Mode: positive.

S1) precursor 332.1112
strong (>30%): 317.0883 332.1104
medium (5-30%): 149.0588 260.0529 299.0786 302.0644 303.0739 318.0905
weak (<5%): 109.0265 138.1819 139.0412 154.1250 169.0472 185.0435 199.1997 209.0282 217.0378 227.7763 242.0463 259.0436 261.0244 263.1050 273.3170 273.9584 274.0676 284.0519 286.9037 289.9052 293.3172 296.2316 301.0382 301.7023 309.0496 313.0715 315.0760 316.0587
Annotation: C17H18NO6+; most likely C17H17NO6 as [M+H]+. No structure assigned. Class: Quinolines and derivatives. Retention time: 4.3 min.
Peaks:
109.0265 C6H5O2+
149.0588 C9H9O2+
169.0472 C8H9O4+
185.0435 C8H9O5+
260.0529 C13H10NO5+ (C4H8O lost)
274.0676 C14H12NO5+ (C3H6O lost)
284.0519 C15H10NO5+ (C2H8O lost)
302.0644 C15H12NO6+ (C2H6 lost)
332.1104 C17H18NO6+ precursor

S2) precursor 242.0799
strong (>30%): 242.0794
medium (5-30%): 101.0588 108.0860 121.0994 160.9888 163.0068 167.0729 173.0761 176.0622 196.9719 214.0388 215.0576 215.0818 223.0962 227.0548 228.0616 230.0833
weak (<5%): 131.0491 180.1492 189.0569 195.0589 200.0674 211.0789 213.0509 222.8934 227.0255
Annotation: Tentative composition C14H12NO3+. Retention time: 4.3 min.

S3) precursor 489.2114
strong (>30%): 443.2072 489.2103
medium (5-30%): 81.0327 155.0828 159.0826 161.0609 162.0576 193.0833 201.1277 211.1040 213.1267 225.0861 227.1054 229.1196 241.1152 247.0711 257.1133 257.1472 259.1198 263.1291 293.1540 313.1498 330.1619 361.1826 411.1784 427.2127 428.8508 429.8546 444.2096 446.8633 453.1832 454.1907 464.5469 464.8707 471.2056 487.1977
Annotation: Tentative composition C26H33O9+. Retention time: 4.3 min.

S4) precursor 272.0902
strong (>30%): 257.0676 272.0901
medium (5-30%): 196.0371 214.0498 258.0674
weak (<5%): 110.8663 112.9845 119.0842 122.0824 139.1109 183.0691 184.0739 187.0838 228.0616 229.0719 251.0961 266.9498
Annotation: Tentative composition C15H14NO4+. A better scan would help confirm this. Retention time: 4.4 min.
Peaks:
184.0739 C12H10NO+ (C3H4O3 lost)
228.0616 C13H10NO3+ (C2H4O lost)
272.0901 C15H14NO4+ precursor

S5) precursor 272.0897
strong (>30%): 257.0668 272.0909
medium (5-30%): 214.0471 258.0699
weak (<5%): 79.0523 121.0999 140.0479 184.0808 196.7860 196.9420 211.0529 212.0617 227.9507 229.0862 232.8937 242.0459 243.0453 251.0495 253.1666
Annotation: Tentative composition C15H14NO4+. A better scan would help confirm this. Retention time: 4.4 min.
Peaks:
79.0523 C6H7+
140.0479 C10H6N+
214.0471 C12H8NO3+ (C3H6O lost)
272.0909 C15H14NO4+ precursor

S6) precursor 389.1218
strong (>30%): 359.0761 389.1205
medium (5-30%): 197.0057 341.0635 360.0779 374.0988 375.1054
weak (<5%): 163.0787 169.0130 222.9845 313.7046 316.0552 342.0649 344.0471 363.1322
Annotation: The ion is C20H21O8+. Retention time: 4.4 min.

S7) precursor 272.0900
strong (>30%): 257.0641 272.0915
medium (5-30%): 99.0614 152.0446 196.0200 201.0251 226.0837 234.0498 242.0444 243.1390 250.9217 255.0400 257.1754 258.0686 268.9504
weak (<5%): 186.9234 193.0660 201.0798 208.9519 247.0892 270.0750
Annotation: Tentative composition C15H14NO4+. Retention time: 4.4 min.

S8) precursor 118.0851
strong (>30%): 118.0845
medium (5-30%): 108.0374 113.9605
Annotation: Tentative composition C5H12NO2+. A better scan would help confirm this. Retention time: 4.4 min.

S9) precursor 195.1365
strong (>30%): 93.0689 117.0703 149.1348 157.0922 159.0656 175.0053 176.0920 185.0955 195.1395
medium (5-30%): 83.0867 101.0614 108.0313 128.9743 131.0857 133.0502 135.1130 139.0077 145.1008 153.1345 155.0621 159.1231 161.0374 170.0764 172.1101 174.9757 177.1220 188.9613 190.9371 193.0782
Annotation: C12H19O2+; most likely C12H18O2 as [M+H]+. No structure assigned. Retention time: 4.5 min.

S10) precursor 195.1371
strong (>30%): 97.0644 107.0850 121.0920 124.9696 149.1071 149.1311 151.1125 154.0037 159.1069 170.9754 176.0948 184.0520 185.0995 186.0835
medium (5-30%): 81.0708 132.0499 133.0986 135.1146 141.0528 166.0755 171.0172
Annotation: C12H19O2+; most likely C12H18O2 as [M+H]+. No structure assigned. Retention time: 4.5 min.

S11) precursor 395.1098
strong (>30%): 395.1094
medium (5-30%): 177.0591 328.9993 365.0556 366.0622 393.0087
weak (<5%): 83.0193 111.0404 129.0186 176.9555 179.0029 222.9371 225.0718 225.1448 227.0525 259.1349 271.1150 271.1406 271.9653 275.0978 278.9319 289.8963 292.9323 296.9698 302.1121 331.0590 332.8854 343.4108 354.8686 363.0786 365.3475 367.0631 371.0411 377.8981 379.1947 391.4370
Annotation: Tentative composition C20H20NaO7+. A better scan would help confirm this. Retention time: 4.5 min.

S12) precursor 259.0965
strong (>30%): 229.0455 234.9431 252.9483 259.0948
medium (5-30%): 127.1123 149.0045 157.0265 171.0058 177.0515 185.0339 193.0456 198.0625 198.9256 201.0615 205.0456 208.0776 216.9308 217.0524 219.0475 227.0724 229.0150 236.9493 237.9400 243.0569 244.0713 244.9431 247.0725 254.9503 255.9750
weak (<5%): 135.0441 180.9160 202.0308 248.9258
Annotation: The ion is C15H15O4+. A better scan would help confirm this. Retention time: 4.6 min.

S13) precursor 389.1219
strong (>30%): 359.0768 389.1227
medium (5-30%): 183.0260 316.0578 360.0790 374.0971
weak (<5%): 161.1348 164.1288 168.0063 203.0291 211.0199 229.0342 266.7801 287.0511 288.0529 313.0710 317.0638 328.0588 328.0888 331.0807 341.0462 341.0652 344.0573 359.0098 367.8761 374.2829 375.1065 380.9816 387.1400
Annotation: The ion is C20H21O8+. A better scan would help confirm this. Retention time: 4.6 min.

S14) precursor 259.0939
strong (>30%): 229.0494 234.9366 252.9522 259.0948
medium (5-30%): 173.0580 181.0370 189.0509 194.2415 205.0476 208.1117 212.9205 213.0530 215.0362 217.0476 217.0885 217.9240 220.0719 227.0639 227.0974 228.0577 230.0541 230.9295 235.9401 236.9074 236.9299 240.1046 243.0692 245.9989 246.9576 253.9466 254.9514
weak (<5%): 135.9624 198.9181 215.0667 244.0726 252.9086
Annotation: The ion is C15H15O4+. A better scan would help confirm this. Retention time: 4.6 min.

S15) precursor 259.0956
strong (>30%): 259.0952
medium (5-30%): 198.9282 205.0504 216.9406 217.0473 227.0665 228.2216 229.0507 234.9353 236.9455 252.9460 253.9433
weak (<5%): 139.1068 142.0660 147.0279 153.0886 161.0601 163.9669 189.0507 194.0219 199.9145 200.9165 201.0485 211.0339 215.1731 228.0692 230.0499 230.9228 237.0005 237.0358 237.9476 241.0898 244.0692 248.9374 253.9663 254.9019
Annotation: Tentative composition C15H15O4+. Retention time: 4.6 min.

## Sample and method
Source: Citrus sinensis
Mass spectrometer: maXis 4G
Preparation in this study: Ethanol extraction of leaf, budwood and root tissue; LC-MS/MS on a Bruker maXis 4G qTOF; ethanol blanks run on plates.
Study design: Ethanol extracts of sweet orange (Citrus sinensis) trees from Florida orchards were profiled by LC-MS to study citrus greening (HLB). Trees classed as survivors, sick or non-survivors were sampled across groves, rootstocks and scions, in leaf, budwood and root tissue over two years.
Sample metadata: strain: Parson Brown scion; material: Leaf; genotype: rootstock Sour Orange; setting: orchard grove; health: Survivor; extract: ethanol; disease rating: 2.5
Data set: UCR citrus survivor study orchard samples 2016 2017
